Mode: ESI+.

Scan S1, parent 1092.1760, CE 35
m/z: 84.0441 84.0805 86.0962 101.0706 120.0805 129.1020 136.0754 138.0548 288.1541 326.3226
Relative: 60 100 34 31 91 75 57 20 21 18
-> Unassigned. RT 477 s.

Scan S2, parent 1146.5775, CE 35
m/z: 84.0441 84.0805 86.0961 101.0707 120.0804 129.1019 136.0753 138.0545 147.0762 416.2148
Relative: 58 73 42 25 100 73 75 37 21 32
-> Unknown. RT 479 s.

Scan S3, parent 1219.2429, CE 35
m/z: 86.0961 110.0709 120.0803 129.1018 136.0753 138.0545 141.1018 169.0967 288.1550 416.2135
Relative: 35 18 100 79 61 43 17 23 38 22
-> No annotation. RT 482 s.

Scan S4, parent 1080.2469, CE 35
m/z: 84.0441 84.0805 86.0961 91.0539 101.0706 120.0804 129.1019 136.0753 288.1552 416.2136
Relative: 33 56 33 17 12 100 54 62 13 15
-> Not annotated. The spectrum may be mixed. RT 483 s.

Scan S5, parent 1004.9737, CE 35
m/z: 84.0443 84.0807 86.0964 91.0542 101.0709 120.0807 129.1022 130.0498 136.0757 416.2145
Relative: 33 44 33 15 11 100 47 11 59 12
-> Unknown. RT 483 s.

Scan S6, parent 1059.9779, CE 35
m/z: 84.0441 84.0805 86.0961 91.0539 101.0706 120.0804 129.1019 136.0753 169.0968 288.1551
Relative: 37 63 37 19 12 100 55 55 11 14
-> Unknown. RT 483 s.

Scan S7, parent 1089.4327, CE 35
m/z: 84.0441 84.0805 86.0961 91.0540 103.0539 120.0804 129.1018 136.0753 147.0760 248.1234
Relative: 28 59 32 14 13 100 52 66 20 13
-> Unassigned. The spectrum may be mixed. RT 487 s.

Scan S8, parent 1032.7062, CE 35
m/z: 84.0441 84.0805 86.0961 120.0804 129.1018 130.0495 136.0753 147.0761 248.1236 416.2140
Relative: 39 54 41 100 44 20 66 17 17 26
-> Unknown. RT 487 s.

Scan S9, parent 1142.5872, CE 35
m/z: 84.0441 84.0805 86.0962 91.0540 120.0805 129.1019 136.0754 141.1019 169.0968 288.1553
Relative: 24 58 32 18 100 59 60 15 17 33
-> Not annotated. The spectrum may be mixed. RT 488 s.

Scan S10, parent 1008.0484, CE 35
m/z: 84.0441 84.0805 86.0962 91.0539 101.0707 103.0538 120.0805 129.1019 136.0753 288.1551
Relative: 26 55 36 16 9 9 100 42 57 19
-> No annotation. The spectrum may be mixed. RT 488 s.

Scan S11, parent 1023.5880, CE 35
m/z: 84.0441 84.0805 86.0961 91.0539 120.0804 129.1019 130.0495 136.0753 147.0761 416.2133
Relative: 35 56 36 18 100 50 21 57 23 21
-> Unknown. RT 490 s.

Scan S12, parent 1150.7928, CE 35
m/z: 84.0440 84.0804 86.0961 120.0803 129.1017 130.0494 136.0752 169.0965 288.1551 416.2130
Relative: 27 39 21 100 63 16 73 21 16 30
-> Unknown. The spectrum may be mixed. RT 490 s.

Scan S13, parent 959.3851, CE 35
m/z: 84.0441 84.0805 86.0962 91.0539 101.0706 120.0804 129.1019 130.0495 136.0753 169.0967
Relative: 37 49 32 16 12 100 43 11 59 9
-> Unknown. The spectrum may be mixed. RT 496 s.

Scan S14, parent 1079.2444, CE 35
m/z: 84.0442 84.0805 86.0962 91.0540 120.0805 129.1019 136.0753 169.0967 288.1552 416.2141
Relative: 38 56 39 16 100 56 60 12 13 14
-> Not annotated. The spectrum may be mixed. RT 497 s.

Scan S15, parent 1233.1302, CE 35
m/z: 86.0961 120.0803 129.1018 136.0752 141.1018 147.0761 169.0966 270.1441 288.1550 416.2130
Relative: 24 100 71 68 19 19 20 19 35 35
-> Unassigned. The spectrum may be mixed. RT 498 s.

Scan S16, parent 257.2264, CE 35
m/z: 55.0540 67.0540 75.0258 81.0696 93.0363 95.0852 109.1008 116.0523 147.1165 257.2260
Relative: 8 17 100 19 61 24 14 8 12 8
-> Tentative composition C19H29+. The call may need more than this one scan. Much of the strong signal is not assigned to this ion. The spectrum may be mixed. RT 498 s.

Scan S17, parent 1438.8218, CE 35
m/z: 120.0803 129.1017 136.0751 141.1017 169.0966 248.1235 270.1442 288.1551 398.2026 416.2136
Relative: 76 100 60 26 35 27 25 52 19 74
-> Unassigned. RT 501 s.

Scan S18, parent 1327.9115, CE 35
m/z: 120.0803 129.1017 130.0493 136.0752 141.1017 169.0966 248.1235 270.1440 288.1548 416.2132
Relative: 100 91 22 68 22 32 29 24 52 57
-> Unknown. RT 501 s.

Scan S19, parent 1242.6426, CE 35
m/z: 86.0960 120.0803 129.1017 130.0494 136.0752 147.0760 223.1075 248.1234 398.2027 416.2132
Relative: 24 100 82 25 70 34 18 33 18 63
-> No confident match or formula. RT 502 s.

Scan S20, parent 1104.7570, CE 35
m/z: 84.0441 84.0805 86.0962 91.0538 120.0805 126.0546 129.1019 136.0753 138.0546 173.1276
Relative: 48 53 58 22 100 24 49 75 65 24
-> No annotation. RT 502 s.

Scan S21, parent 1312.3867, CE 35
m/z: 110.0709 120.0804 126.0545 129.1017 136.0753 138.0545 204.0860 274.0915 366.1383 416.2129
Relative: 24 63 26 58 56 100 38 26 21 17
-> Unknown. RT 503 s.

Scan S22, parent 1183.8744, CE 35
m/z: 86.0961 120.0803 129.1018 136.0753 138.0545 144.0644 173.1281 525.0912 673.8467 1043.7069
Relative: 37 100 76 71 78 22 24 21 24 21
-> No confident match or formula. RT 505 s.

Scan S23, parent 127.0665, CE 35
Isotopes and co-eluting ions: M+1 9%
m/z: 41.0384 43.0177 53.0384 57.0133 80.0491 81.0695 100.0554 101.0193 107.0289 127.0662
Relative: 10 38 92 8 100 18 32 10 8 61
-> Neutral losses: HCN to 100.0554. RT 506 s.

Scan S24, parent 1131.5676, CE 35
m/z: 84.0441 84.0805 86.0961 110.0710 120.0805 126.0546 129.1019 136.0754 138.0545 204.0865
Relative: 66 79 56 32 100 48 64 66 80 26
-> No confident match or formula. RT 507 s.

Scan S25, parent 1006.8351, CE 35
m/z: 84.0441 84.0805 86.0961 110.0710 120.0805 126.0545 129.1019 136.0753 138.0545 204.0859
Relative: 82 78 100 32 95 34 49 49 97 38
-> Unknown. RT 510 s.

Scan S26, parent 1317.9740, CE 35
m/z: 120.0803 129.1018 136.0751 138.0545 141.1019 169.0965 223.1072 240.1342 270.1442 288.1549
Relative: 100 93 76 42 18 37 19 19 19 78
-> No confident match or formula. RT 510 s.

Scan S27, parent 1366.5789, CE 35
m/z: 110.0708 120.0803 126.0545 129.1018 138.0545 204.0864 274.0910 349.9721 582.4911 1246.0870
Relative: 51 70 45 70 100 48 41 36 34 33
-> Not annotated. RT 512 s.

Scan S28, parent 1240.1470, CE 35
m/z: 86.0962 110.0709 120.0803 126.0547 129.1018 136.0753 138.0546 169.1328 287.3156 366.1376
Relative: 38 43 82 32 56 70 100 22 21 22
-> No annotation. RT 520 s.

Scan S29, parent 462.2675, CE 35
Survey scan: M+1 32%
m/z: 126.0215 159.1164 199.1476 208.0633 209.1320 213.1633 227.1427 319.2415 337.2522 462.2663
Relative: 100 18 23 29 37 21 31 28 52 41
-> Tentative composition C26H40NO4S+. (p = 0.64). RT 538 s.
Assigned peaks: 126.0215 = C2H8NO3S+; 159.1164 = C12H15+; 199.1476 = C15H19+; 208.0633 = C7H14NO4S+; 209.1320 = C16H17+; 213.1633 = C16H21+; 227.1427 = C16H19O+; 319.2415 = C24H31+; 337.2522 = C24H33O+; 462.2663 = precursor

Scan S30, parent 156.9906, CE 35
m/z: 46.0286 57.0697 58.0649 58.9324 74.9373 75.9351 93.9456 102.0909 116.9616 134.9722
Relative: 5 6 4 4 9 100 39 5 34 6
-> Reads as inorganic or metal-containing ion. (p = 0.80). RT 549 s.

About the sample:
Sample origin: Homo sapiens
Acquired on: Thermo Orbitrap Fusion Lumos Tribrid
Sample: method: reversed-phase positive; clinical group: leukemia, short-term responder to CD19 CAR T therapy; material: bone marrow serum; time: day 28 after CAR T infusion; treatment: CD19 CAR T cell therapy; sample source: Bone marrow serum
Dataset: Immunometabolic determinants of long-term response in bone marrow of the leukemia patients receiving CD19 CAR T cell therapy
